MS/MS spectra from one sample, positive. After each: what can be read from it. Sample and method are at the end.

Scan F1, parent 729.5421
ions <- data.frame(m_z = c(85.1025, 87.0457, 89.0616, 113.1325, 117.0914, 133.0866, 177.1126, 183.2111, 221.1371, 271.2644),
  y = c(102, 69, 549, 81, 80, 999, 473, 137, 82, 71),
  ion = c("C6H13+", "C4H7O2+", "C4H9O2+", "C8H17+", "C6H13O2+", "C6H13O3+", "C8H17O4+", "C13H27+", "C10H21O5+", "C17H35O2+"))
Call: Tentative composition C37H77O13+. Another ion of the same compound would help confirm this. Confidence 0.77. It comes off at 443 s.

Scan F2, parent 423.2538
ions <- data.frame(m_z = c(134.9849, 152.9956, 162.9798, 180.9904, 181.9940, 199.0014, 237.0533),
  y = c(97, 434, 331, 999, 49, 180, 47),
  ion = c("C3H4O4P+", "C3H6O5P+", "C4H4O5P+", "C4H6O6P+", NA, NA, "C8H14O6P+"))
Call: [M+H]+ of C20H39O7P; best candidate, uncertain: dibutyl 2-dibutoxyphosphorylbutanedioate, CCCCOC(=O)CC(C(=O)OCCCC)P(=O)(OCCCC)OCCCC. This scan alone may not settle the call. Confidence 0.55. It comes off at 446 s.
Chance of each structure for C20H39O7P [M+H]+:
  dibutyl 2-dibutoxyphosphorylbutanedioate, CCCCOC(=O)CC(C(=O)OCCCC)P(=O)(OCCCC)OCCCC, p=0.55
  other, p=0.45

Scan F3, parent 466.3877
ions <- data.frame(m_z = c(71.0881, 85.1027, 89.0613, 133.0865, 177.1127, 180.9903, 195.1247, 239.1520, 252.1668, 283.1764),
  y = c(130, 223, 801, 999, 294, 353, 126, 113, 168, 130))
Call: Small ions: 89.0613 C4H9O2+, 85.1027 C6H13+. It comes off at 448 s.

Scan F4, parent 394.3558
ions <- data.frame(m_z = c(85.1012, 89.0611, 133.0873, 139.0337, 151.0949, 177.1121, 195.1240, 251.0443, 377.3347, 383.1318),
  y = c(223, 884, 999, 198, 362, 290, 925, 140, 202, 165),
  ion = c("C6H13+", NA, NA, NA, "C6H15O4+", NA, "C8H19O5+", NA, NA, NA))
Call: Tentatively 2-[2-[2-(2-tridecoxyethoxy)ethoxy]ethoxy]ethanol, CCCCCCCCCCCCCOCCOCCOCCOCCO or a related isomer (C21H44O5, [M+NH4]+). Likely class: Organooxygen compounds. Confidence 0.61. It comes off at 450 s.
Chance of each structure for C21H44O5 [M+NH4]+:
  2-[2-[2-(2-tridecoxyethoxy)ethoxy]ethoxy]ethanol, CCCCCCCCCCCCCOCCOCCOCCOCCO, p=0.61
  other, p=0.39

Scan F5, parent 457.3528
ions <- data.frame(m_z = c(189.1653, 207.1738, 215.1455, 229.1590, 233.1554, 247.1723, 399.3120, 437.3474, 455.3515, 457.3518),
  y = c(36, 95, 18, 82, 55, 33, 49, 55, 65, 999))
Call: Tentative composition C24H50NaO6+. Another ion of the same compound would help confirm this. It comes off at 455 s.

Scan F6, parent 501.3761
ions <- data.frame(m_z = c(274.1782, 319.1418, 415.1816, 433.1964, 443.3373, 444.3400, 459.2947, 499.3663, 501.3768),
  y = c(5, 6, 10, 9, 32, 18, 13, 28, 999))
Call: Ranked ion formulas (unconfirmed): C32H53O2S+ (59% of fragment height). It comes off at 455 s.

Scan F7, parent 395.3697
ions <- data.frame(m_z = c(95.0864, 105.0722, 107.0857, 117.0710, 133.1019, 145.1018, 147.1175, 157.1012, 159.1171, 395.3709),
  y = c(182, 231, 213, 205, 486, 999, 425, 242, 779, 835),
  ion = c("C7H11+", NA, "C8H11+", "C9H9+", "C10H13+", "C11H13+", "C11H15+", "C12H13+", "C12H15+", "C29H47+ (precursor)"))
Call: Likely formula C29H50O2 ([M+H-2H2O]+, ion C29H47+). Confidence 0.90. It comes off at 466 s.

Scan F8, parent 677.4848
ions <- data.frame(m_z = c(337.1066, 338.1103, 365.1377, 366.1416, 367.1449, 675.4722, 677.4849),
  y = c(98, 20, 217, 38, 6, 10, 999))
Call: Tentative composition C34H70NaO11+. Another ion of the same compound would help confirm this. It comes off at 466 s.

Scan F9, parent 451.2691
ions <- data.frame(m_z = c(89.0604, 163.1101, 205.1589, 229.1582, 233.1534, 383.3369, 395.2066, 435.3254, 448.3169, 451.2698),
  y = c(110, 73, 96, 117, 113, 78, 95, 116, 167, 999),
  ion = c("C4H9O2+", NA, NA, NA, NA, NA, "C19H32NaO7+ loss of C4H8", NA, NA, "C23H40NaO7+ (precursor)"))
Call: Tentative composition C23H40NaO7+. Another ion of the same compound would help confirm this. Confidence 0.72. It comes off at 470 s.

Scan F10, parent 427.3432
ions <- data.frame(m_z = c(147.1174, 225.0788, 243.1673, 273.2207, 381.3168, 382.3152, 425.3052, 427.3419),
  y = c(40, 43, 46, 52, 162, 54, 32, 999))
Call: Ranked ion formulas (unconfirmed): C26H43N4O+ (76% of fragment height). It comes off at 476 s.

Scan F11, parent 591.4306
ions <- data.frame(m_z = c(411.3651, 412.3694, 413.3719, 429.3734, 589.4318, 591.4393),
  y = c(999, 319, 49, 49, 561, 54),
  ion = c("C29H47O+", NA, NA, "C29H49O2+", NA, NA))
Call: Likely formula C35H58O7 ([M+H]+, ion C35H59O7+). This scan alone may not settle the call. Confidence 0.88. It comes off at 477 s.
Chance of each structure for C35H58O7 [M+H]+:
  CCC(CCC(C)C1CCC2C3C(=O)C=C4CC(OC5OC(CO)C(O)C(O)C5O)CCC4(C)C3CCC12C)C(C)C, p=0.43
  other, p=0.57

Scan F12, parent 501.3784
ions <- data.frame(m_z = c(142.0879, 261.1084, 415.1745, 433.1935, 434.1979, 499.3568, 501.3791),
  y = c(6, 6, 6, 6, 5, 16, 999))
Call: Tentative composition C26H54NaO7+. Another ion of the same compound would help confirm this. It comes off at 479 s.

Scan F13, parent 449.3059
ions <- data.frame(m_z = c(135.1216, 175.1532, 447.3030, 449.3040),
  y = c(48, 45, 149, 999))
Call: Tentative composition C28H42NaO3+. Another ion of the same compound would help confirm this. It comes off at 479 s.

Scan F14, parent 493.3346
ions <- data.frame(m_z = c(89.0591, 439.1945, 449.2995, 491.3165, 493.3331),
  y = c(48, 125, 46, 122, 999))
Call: Tentative composition C30H46NaO4+. Another ion of the same compound would help confirm this. It comes off at 481 s.

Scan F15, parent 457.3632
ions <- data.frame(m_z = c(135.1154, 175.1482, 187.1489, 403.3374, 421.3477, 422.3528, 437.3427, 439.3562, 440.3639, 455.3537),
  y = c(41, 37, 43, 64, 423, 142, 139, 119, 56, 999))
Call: Tentative composition C30H47O3+. The selected precursor is its M+2 isotope peak. Confidence 0.72. It comes off at 482 s.

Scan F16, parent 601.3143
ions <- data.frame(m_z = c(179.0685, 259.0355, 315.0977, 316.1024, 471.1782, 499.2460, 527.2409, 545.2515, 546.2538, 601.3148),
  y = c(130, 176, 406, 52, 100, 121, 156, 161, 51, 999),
  ion = c(NA, NA, NA, NA, "C20H33NaO9P+", NA, "C24H41NaO9P+ loss of C4H10O", "C24H43NaO10P+ loss of C4H8", NA, "C28H51NaO10P+ (precursor)"))
Call: Likely formula C28H51O10P ([M+Na]+, ion C28H51NaO10P+). This scan alone may not settle the call. Confidence 0.78. It comes off at 493 s.

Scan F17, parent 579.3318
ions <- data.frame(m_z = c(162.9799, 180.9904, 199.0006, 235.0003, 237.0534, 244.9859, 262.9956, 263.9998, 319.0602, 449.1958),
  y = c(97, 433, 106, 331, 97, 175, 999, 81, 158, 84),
  ion = c("C4H4O5P+", "C4H6O6P+", NA, NA, NA, "C8H6O7P+", NA, NA, NA, "C20H34O9P+"))
Call: Likely formula C28H51O10P ([M+H]+, ion C28H52O10P+). This scan alone may not settle the call. Confidence 0.79. It comes off at 494 s.
Chance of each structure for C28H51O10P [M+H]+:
  CCCCOC(=O)CC(C(=O)OCCCC)P(=O)(OCCCC)C(CC(=O)OCCCC)C(=O)OCCCC (in silico), p=0.13
  other, p=0.87

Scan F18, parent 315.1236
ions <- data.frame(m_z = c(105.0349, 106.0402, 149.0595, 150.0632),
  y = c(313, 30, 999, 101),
  ion = c("C7H5O+", NA, "C9H9O2+", NA))
Call: [M+H]+ of C18H18O5; probably Diethylene glycol dibenzoate, O=C(OCCOCCOC(=O)c1ccccc1)c1ccccc1 or a near isomer. Confidence 0.89. It comes off at 503 s.
Chance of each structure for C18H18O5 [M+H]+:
  Diethylene glycol dibenzoate, O=C(OCCOCCOC(=O)c1ccccc1)c1ccccc1, p=0.42
  other, p=0.58

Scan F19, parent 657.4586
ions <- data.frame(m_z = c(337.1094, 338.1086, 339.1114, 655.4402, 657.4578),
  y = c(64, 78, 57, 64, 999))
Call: Ion formula C34H66NaO10+; adduct and structure open. Another ion of the same compound would help confirm this. It comes off at 509 s.

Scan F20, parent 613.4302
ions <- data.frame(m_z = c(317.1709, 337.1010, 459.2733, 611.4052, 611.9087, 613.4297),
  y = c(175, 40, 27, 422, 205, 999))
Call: Ion formula C32H62NaO9+; adduct and structure open. Another ion of the same compound would help confirm this. It comes off at 510 s.

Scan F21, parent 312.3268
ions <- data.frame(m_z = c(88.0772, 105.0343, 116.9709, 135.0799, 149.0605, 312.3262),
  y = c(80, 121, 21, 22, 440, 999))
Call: Ion formula C20H42NO+; adduct and structure open. This scan alone may not settle the call. It comes off at 531 s.

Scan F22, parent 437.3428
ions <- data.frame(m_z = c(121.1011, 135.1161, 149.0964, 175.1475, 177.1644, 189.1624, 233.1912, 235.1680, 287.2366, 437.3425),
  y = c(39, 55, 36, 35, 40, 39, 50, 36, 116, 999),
  ion = c("C9H13+", "C10H15+", "C10H13O+", "C13H19+", "C13H21+", "C14H21+", "C16H25O+", "C15H23O2+", "C20H31O+", "C30H45O2+ (precursor)"))
Call: Ion formula C30H45O2+; adduct and structure open. This scan alone may not settle the call. Confidence 0.98. It comes off at 533 s.
Chance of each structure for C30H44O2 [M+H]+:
  CC1CCC2(C)CCC3(C)C(=CC(=O)C4C5(C)C=CC(=O)C(C)(C)C5CCC43C)C2C1C (in silico), p=0.05
  CC1(C)CCC2(C)CCC3(C)C(=CC(=O)C4C5(C)C=CC(=O)C(C)(C)C5CCC43C)C2C1 (in silico), p=0.05
  other, p=0.90

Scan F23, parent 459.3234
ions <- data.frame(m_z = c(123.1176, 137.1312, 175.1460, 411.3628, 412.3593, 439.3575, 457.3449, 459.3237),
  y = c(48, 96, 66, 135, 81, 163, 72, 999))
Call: Ion formula C30H44NaO2+; adduct and structure open. Another ion of the same compound would help confirm this. It comes off at 536 s.

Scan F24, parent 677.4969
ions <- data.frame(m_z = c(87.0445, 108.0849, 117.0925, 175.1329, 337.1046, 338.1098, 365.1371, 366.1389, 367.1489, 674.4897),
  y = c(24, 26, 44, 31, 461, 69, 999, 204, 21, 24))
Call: Ranked ion formulas (unconfirmed): C47H65O3+ (82% of fragment height). It comes off at 542 s.

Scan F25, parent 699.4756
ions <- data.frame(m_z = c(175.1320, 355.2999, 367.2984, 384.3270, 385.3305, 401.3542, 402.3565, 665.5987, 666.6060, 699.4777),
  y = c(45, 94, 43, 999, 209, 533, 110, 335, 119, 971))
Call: Tentative composition C38H69NO8P+. The selected precursor is its M+1 isotope peak. Confidence 0.52. It comes off at 543 s.

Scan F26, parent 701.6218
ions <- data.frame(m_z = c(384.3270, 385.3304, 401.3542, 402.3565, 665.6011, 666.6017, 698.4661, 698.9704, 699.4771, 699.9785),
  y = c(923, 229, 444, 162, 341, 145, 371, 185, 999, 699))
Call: Tentative composition C44H81N2O4+. It comes off at 545 s.

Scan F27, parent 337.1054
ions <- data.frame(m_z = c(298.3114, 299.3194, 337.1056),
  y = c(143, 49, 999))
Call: Tentative composition C18H18NaO5+. This scan alone may not settle the call. It comes off at 547 s.

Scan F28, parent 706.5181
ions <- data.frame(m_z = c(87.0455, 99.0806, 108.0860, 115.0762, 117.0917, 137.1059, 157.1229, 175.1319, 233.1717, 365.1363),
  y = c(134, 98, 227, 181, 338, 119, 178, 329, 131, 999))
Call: Tentative composition C41H73NO6P+. Another ion of the same compound would help confirm this. It comes off at 551 s.

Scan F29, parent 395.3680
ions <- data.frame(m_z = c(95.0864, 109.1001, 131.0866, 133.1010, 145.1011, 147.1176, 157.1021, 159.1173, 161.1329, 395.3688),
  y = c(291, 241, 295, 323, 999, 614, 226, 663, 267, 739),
  ion = c("C7H11+", "C8H13+", "C10H11+", "C10H13+", "C11H13+", "C11H15+", "C12H13+", "C12H15+", "C12H17+", "C29H47+ (precursor)"))
Call: Tentative composition C29H47+. Likely class: Steroids and steroid derivatives. Confidence 0.88. It comes off at 554 s.
Chance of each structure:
  Ikshusterol, CCC(CCC(C)C1CCC2C3C(O)C=C4CC(O)CCC4(C)C3CCC12C)C(C)C as [M+H-2H2O]+, p=0.19
  Stigmast-4-ene-3,6-diol, CCC(CCC(C)C1CCC2C3CC(O)C4=CC(O)CCC4(C)C3CCC12C)C(C)C as [M+H-2H2O]+, p=0.04
  CCC(CCC(C)C1CCC2C3C=CC4=CC=CCC4(C)C3CCC12C)C(C)C as [M+H]+, p=0.04
  other, p=0.73

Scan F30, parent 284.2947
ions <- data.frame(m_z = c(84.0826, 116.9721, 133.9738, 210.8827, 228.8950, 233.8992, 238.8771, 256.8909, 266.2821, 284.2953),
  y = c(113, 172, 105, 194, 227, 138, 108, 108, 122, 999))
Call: Likely formula C18H37NO ([M+H]+, ion C18H38NO+). It comes off at 559 s.

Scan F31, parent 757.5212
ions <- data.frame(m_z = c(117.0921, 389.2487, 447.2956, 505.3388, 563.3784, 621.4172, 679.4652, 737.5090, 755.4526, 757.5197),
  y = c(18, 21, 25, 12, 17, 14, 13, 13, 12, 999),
  ion = c("C6H13O2+", NA, NA, NA, NA, NA, NA, NA, NA, "C42H75N2NaO6P+ (precursor)"))
Call: Tentative composition C42H75N2NaO6P+. Another ion of the same compound would help confirm this. Confidence 0.83. It comes off at 563 s.

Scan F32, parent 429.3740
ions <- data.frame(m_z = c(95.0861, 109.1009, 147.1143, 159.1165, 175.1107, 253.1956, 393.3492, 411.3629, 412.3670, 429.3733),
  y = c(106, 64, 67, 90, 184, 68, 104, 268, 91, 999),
  ion = c("C7H11+", "C8H13+", NA, "C12H15+", "C12H15O+", NA, "C29H45+ loss of 2 H2O", "C29H47O+ loss of H2O", NA, "C29H49O2+ (precursor)"))
Call: Tentatively CCC(CCC(C)C1CCC2C3C(=O)C=C4CC(O)CCC4(C)C3CCC12C)C(C)C or a related isomer (C29H48O2, [M+H]+). Confidence 0.50. It comes off at 564 s.
Chance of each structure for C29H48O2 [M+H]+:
  CCC(CCC(C)C1CCC2C3C(=O)C=C4CC(O)CCC4(C)C3CCC12C)C(C)C, p=0.24
  6alpha-hydroxystigmast-4-en-3-one, CCC(CCC(C)C1CCC2C3CC(O)C4=CC(=O)CCC4(C)C3CCC12C)C(C)C, p=0.10
  CCC(CCC(C)C1CCC2C3C(C=O)=C4CC(O)CCC4(C)C3CCC12C)C(C)C, p=0.05
  other, p=0.61

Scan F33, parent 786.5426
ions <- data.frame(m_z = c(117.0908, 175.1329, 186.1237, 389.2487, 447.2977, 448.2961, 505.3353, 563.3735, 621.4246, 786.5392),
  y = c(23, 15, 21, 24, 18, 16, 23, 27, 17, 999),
  ion = c("C6H13O2+", "C9H19O3+", "C11H17NNa+", NA, "C25H45NaO3P+", NA, NA, NA, NA, "C44H78NNaO7P+ (precursor)"))
Call: Tentative composition C44H78NNaO7P+. Another ion of the same compound would help confirm this. Confidence 0.77. It comes off at 574 s.

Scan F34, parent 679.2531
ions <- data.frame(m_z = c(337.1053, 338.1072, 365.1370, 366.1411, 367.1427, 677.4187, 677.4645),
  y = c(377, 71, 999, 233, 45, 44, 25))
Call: Ranked ion formulas (unconfirmed): C40H39O10+ (84% of fragment height). It comes off at 579 s.

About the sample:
Organism: Homo sapiens
Mass spectrometer: maXis
Preparation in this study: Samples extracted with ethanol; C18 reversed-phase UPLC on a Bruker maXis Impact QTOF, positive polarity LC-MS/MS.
Clinical group: healthy late preterm infant
Method: C18 RP-UPLC maXis Impact positive mode
Material: skin swab
